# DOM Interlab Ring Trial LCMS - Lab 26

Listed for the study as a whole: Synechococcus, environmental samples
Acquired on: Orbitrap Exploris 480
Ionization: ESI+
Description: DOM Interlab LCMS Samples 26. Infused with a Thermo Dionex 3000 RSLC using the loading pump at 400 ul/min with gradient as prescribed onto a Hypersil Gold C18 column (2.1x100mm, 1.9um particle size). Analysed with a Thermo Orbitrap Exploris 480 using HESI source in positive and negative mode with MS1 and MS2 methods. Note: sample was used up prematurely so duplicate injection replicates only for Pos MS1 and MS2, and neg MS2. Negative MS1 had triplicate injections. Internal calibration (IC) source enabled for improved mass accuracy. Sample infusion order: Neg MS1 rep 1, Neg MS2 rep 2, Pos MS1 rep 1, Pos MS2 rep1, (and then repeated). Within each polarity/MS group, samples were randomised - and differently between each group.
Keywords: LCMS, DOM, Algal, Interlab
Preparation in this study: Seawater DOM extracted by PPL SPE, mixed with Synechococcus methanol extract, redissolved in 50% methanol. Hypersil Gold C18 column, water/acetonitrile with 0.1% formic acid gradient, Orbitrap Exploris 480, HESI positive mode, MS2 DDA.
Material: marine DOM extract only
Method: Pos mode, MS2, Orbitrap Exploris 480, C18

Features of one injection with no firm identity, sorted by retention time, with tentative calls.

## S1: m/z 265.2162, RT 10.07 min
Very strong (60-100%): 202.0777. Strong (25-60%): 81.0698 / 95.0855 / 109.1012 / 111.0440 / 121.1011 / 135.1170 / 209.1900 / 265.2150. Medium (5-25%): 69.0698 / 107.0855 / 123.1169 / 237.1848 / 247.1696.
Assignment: Composition C17H29O2+; not identified further.
Annotated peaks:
265.2150 C17H29O2+ (precursor)
237.1848 C15H25O2+ loss of C2H4
209.1900 C14H25O+ loss of C3H4O
135.1170 C10H15+ loss of C7H14O2
123.1169 C9H15+ loss of C8H14O2
121.1011 C9H13+ loss of C8H16O2
111.0440 C6H7O2+ loss of C11H22
109.1012 C8H13+ loss of C9H16O2
107.0855 C8H11+ loss of C9H18O2
95.0855 C7H11+ loss of C10H18O2
81.0698 C6H9+ loss of C11H20O2
69.0698 C5H9+ loss of C12H20O2

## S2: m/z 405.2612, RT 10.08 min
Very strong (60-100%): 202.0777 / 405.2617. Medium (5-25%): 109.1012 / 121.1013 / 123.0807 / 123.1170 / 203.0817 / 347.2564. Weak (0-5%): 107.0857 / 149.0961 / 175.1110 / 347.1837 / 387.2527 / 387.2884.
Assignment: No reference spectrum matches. Candidate ion formulas, none certain: C22H38NaO5+ (73% of fragment height). By mass alone: 123.1170 C9H15+, 121.1013 C9H13+, 109.1012 C8H13+.

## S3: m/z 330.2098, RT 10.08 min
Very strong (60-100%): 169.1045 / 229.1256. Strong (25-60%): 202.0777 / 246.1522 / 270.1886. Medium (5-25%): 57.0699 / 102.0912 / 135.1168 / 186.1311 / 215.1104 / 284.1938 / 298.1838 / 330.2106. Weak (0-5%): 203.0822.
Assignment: Likely formula C17H31NO3S ([M+H]+, ion C17H32NO3S+). Likely class: Carboxylic acids and derivatives.
Annotated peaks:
330.2106 C17H32NO3S+ (precursor)
298.1838 C16H28NO2S+ loss of CH4O
270.1886 C15H28NOS+ loss of C2H4O2
246.1522 C12H24NO2S+ loss of C5H8O
229.1256 C12H21O2S+ loss of C5H11NO
215.1104 C11H19O2S+ loss of C6H13NO
186.1311 C10H20NS+ loss of C7H12O3
169.1045 C10H17S+ loss of C7H15NO3
135.1168 C10H15+ loss of C7H17NO3S
102.0912 C5H12NO+
57.0699 C4H9+

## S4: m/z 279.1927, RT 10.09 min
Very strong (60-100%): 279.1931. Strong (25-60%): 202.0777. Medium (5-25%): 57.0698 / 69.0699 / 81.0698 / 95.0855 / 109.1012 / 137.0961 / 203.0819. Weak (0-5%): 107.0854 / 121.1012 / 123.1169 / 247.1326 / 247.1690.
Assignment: Best ion formula, uncertain: C15H28NaO3+. This ion alone may not settle the call.
Annotated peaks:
279.1931 C15H28NaO3+ (precursor)
137.0961 C9H13O+ loss of C6H15NaO2
123.1169 C9H15+ loss of C6H13NaO3
121.1012 C9H13+ loss of C6H15NaO3
109.1012 C8H13+ loss of C7H15NaO3
107.0854 C8H11+ loss of C7H17NaO3
95.0855 C7H11+ loss of C8H17NaO3
81.0698 C6H9+ loss of C9H19NaO3
69.0699 C5H9+
57.0698 C4H9+

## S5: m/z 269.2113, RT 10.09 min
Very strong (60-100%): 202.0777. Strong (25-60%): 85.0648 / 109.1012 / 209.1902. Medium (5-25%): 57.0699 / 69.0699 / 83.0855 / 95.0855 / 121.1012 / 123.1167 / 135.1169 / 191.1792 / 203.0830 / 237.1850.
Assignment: Composition C16H29O3+; not identified further.
Annotated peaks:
237.1850 C15H25O2+ loss of CH4O
209.1902 C14H25O+ loss of C2H4O2
191.1792 C14H23+ loss of C2H6O3
135.1169 C10H15+ loss of C6H14O3
123.1167 C9H15+ loss of C7H14O3
121.1012 C9H13+ loss of C7H16O3
109.1012 C8H13+ loss of C8H16O3
95.0855 C7H11+ loss of C9H18O3
85.0648 C5H9O+ loss of C11H20O2
83.0855 C6H11+ loss of C10H18O3
69.0699 C5H9+
57.0699 C4H9+

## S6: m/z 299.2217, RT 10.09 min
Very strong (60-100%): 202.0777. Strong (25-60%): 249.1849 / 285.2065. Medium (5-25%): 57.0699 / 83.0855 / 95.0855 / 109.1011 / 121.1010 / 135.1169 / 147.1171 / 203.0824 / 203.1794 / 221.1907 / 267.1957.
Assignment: Likely formula C17H30O4 ([M+H]+, ion C17H31O4+).
Annotated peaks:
285.2065 C16H29O4+ loss of CH2
267.1957 C16H27O3+ loss of CH4O
249.1849 C16H25O2+ loss of CH6O2
221.1907 C15H25O+ loss of C2H6O3
203.1794 C15H23+ loss of C2H8O4
147.1171 C11H15+ loss of C6H16O4
135.1169 C10H15+ loss of C7H16O4
121.1010 C9H13+ loss of C8H18O4
109.1011 C8H13+ loss of C9H18O4
95.0855 C7H11+
83.0855 C6H11+
57.0699 C4H9+

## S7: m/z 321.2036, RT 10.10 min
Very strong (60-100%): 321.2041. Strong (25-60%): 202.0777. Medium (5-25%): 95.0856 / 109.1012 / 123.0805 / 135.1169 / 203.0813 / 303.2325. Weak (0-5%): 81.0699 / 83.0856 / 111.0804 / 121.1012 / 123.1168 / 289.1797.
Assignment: Composition C17H30NaO4+; not identified further. This ion alone may not settle the call.

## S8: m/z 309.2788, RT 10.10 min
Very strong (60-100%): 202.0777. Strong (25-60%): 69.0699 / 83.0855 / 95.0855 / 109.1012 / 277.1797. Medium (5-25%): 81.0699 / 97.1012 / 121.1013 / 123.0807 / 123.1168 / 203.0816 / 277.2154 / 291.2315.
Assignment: Likely formula C20H36O2 ([M+H]+, ion C20H37O2+).
Annotated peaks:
123.1168 C9H15+ loss of C11H22O2
121.1013 C9H13+ loss of C11H24O2
109.1012 C8H13+
97.1012 C7H13+
95.0855 C7H11+
83.0855 C6H11+
81.0699 C6H9+
69.0699 C5H9+

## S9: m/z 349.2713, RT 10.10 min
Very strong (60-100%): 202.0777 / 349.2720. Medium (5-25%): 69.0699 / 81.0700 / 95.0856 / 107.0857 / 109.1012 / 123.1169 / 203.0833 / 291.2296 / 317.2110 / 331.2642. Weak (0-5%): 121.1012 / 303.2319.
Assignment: Best ion formula, uncertain: C20H38NaO3+. This spectrum alone may not be enough to confirm it.

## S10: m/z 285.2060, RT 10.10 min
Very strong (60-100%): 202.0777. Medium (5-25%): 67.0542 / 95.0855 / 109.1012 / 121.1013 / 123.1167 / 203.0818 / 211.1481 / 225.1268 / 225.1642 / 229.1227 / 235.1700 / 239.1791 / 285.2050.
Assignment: Best ion formula, uncertain: C16H29O4+. This ion alone may not settle the call.

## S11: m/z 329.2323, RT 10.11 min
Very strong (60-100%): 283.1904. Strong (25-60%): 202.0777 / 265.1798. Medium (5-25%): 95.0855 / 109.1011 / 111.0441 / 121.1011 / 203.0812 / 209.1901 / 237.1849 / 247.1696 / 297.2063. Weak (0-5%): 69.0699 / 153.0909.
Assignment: Likely formula C18H32O5 ([M+H]+, ion C18H33O5+).
Annotated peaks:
297.2063 C17H29O4+ loss of CH4O
283.1904 C16H27O4+ loss of C2H6O
265.1798 C16H25O3+ loss of C2H8O2
247.1696 C16H23O2+ loss of C2H10O3
237.1849 C15H25O2+ loss of C3H8O3
209.1901 C14H25O+ loss of C4H8O4
153.0909 C9H13O2+ loss of C9H20O3
121.1011 C9H13+
111.0441 C6H7O2+
109.1011 C8H13+
95.0855 C7H11+
69.0699 C5H9+

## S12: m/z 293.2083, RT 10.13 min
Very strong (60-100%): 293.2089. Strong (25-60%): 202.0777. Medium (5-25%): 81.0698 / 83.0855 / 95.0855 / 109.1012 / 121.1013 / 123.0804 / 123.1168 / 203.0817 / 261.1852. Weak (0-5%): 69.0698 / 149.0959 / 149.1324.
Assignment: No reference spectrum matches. Formula: undetermined. By mass alone: 123.1168 C9H15+, 109.1012 C8H13+, 95.0855 C7H11+, 83.0855 C6H11+, 81.0698 C6H9+, 69.0698 C5H9+.

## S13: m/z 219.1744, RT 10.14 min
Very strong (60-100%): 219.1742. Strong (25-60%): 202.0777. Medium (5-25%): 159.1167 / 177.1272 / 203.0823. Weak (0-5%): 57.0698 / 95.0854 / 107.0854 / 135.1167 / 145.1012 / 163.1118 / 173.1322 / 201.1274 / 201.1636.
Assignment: Best ion formula, uncertain: C15H23O+. May be an in-source fragment.

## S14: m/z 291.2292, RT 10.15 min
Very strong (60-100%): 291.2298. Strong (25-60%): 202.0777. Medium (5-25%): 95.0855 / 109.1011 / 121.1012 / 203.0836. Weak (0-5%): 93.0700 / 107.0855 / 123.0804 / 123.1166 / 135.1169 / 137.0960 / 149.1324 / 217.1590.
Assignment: Composition C17H32NaO2+; not identified further. This ion alone may not settle the call.

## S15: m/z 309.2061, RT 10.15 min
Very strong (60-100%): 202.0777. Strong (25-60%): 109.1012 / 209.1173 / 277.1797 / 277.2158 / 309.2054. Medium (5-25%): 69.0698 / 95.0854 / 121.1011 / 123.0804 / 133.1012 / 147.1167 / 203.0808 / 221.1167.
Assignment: Likely formula C18H28O4 ([M+H]+, ion C18H29O4+).
Annotated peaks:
309.2054 C18H29O4+ (precursor)
277.1797 C17H25O3+ loss of CH4O
221.1167 C13H17O3+ loss of C5H12O
209.1173 C12H17O3+ loss of C6H12O
147.1167 C11H15+ loss of C7H14O4
133.1012 C10H13+ loss of C8H16O4
121.1011 C9H13+ loss of C9H16O4
109.1012 C8H13+
95.0854 C7H11+
69.0698 C5H9+

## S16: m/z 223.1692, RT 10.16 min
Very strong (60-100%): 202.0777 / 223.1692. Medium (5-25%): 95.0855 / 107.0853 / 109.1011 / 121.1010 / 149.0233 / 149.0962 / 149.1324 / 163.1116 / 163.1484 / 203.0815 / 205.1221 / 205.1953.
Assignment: Likely formula C14H22O2 ([M+H]+, ion C14H23O2+).

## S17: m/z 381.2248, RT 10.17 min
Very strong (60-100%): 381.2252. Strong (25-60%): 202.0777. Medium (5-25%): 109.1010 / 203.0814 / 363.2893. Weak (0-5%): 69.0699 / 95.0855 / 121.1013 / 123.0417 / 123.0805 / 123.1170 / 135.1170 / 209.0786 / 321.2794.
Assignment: Likely formula C19H34O6 ([M+Na]+, ion C19H34NaO6+).

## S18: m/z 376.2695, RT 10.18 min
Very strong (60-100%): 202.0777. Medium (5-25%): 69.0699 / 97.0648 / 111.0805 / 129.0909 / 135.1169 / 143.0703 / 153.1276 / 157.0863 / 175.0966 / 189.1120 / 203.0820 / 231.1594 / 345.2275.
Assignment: Best ion formula, uncertain: C19H38NO6+.
Annotated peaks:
345.2275 C18H33O6+ loss of CH5N
231.1594 C12H23O4+ loss of C7H15NO2
189.1120 C9H17O4+ loss of C10H21NO2
175.0966 C8H15O4+
157.0863 C8H13O3+
153.1276 C10H17O+
143.0703 C7H11O3+
135.1169 C10H15+
129.0909 C7H13O2+
111.0805 C7H11O+
97.0648 C6H9O+
69.0699 C5H9+

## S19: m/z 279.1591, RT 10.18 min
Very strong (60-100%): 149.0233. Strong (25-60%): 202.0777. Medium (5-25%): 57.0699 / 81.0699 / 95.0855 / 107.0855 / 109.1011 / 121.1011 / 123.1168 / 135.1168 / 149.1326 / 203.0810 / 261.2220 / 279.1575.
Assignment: Likely formula C16H22O4 ([M+H]+, ion C16H23O4+). Likely class: Benzene and substituted derivatives.
Annotated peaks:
279.1575 C16H23O4+ (precursor)
149.1326 C11H17+ loss of C5H6O4
149.0233 C8H5O3+ loss of C8H18O
135.1168 C10H15+ loss of C6H8O4
123.1168 C9H15+ loss of C7H8O4
121.1011 C9H13+ loss of C7H10O4
109.1011 C8H13+ loss of C8H10O4
107.0855 C8H11+ loss of C8H12O4
95.0855 C7H11+ loss of C9H12O4
81.0699 C6H9+ loss of C10H14O4
57.0699 C4H9+
Chance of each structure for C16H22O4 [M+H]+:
Dibutyl phthalate, CCCCOC(=O)c1ccccc1C(=O)OCCCC 0.30
Diisobutyl phthalate, CC(C)COC(=O)c1ccccc1C(=O)OCC(C)C 0.10
other 0.60

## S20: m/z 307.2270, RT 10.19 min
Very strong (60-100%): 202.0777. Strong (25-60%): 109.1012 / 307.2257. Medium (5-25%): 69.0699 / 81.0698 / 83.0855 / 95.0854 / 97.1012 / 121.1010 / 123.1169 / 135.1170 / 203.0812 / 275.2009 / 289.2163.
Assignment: Composition C19H31O3+; not identified further.
Annotated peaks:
307.2257 C19H31O3+ (precursor)
289.2163 C19H29O2+ loss of H2O
275.2009 C18H27O2+ loss of CH4O
135.1170 C10H15+ loss of C9H16O3
123.1169 C9H15+ loss of C10H16O3
121.1010 C9H13+ loss of C10H18O3
109.1012 C8H13+ loss of C11H18O3
97.1012 C7H13+
95.0854 C7H11+
83.0855 C6H11+
81.0698 C6H9+
69.0699 C5H9+

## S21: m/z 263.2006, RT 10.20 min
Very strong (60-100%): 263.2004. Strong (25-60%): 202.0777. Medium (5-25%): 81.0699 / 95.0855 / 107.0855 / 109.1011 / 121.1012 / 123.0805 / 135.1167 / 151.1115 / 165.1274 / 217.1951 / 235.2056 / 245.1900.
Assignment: Composition C17H27O2+; not identified further.
Annotated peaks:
263.2004 C17H27O2+ (precursor)
245.1900 C17H25O+ loss of H2O
235.2056 C16H27O+ loss of CO
217.1951 C16H25+ loss of CH2O2
165.1274 C11H17O+ loss of C6H10O
151.1115 C10H15O+ loss of C7H12O
135.1167 C10H15+ loss of C7H12O2
121.1012 C9H13+ loss of C8H14O2
109.1011 C8H13+ loss of C9H14O2
107.0855 C8H11+ loss of C9H16O2
95.0855 C7H11+ loss of C10H16O2
81.0699 C6H9+ loss of C11H18O2

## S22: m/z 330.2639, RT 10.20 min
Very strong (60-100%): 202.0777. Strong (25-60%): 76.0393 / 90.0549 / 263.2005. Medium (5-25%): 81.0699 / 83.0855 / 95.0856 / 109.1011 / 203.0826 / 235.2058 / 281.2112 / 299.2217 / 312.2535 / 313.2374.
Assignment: Composition C18H36NO4+; not identified further.
Annotated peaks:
313.2374 C18H33O4+ loss of NH3
312.2535 C18H34NO3+ loss of H2O
299.2217 C17H31O4+ loss of CH5N
281.2112 C17H29O3+ loss of CH7NO
263.2005 C17H27O2+ loss of CH9NO2
235.2058 C16H27O+ loss of C2H9NO3
109.1011 C8H13+
95.0856 C7H11+
90.0549 C3H8NO2+
83.0855 C6H11+
81.0699 C6H9+
76.0393 C2H6NO2+

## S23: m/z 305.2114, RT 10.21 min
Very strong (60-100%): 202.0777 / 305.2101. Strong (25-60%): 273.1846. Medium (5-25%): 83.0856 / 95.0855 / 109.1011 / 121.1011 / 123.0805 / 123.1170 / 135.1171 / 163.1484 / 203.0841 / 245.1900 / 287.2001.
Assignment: Likely formula C19H28O3 ([M+H]+, ion C19H29O3+).
Annotated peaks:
305.2101 C19H29O3+ (precursor)
287.2001 C19H27O2+ loss of H2O
273.1846 C18H25O2+ loss of CH4O
245.1900 C17H25O+ loss of C2H4O2
163.1484 C12H19+ loss of C7H10O3
135.1171 C10H15+ loss of C9H14O3
123.1170 C9H15+ loss of C10H14O3
121.1011 C9H13+ loss of C10H16O3
109.1011 C8H13+ loss of C11H16O3
95.0855 C7H11+
83.0856 C6H11+

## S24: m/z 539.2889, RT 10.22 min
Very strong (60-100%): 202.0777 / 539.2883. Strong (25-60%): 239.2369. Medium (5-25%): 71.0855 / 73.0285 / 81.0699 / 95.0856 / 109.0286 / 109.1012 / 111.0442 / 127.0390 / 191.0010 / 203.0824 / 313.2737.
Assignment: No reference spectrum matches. Candidate ion formulas, none certain: C23H41F2N4O8+ (96% of fragment height); C25H47O10S+ (95% of fragment height). The first would be C23H40F2N4O8 as [M+H]+. If C23H41F2N4O8+: main product ions: 313.2737 C19H37O3+, 239.2369 C16H31O+, 191.0010 C4HF2N4O3+, 127.0390 C6H7O3+, 111.0442 C6H7O2+, 109.1012 C8H13+, 95.0856 C7H11+, 81.0699 C6H9+, 73.0285 C3H5O2+, 71.0855 C5H11+.

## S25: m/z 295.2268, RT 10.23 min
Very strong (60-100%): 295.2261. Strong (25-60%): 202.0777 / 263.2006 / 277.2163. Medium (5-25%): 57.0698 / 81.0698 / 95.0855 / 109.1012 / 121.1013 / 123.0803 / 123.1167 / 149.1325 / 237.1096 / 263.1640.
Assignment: Composition C18H31O3+; not identified further.
Annotated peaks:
295.2261 C18H31O3+ (precursor)
277.2163 C18H29O2+ loss of H2O
263.2006 C17H27O2+ loss of CH4O
149.1325 C11H17+ loss of C7H14O3
123.1167 C9H15+ loss of C9H16O3
121.1013 C9H13+ loss of C9H18O3
109.1012 C8H13+ loss of C10H18O3
95.0855 C7H11+
81.0698 C6H9+
57.0698 C4H9+

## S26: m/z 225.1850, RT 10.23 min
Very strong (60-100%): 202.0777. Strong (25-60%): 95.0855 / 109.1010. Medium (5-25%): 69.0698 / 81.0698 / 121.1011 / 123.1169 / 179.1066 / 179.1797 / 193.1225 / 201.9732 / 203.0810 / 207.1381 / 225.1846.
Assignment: Likely formula C14H24O2 ([M+H]+, ion C14H25O2+).
Annotated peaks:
225.1846 C14H25O2+ (precursor)
179.1797 C13H23+ loss of CH2O2
123.1169 C9H15+ loss of C5H10O2
121.1011 C9H13+ loss of C5H12O2
109.1010 C8H13+ loss of C6H12O2
95.0855 C7H11+ loss of C7H14O2
81.0698 C6H9+ loss of C8H16O2
69.0698 C5H9+ loss of C9H16O2

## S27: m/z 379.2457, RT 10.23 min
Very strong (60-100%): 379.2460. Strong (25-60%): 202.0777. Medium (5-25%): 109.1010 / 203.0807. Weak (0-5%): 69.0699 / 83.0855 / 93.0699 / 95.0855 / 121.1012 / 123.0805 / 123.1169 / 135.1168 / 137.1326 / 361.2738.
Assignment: Best ion formula, uncertain: C20H36NaO5+. This ion alone may not settle the call.

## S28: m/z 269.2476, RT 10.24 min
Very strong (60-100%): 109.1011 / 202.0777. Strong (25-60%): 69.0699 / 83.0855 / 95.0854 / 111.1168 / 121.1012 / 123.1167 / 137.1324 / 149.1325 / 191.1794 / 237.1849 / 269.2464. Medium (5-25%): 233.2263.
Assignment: Likely formula C17H32O2 ([M+H]+, ion C17H33O2+).
Annotated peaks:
269.2464 C17H33O2+ (precursor)
233.2263 C17H29+ loss of 2 H2O
191.1794 C14H23+ loss of C3H10O2
137.1324 C10H17+ loss of C7H16O2
123.1167 C9H15+ loss of C8H18O2
121.1012 C9H13+ loss of C8H20O2
111.1168 C8H15+ loss of C9H18O2
109.1011 C8H13+ loss of C9H20O2
95.0854 C7H11+ loss of C10H22O2
83.0855 C6H11+ loss of C11H22O2
69.0699 C5H9+

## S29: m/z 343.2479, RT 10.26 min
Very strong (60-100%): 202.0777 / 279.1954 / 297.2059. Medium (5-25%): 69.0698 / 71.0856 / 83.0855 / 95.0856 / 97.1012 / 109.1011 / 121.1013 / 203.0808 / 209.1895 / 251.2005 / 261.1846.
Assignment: Likely formula C19H34O5 ([M+H]+, ion C19H35O5+).
Annotated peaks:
297.2059 C17H29O4+ loss of C2H6O
279.1954 C17H27O3+ loss of C2H8O2
261.1846 C17H25O2+ loss of C2H10O3
251.2005 C16H27O2+ loss of C3H8O3
209.1895 C14H25O+ loss of C5H10O4
121.1013 C9H13+
109.1011 C8H13+
97.1012 C7H13+
95.0856 C7H11+
83.0855 C6H11+
71.0856 C5H11+
69.0698 C5H9+
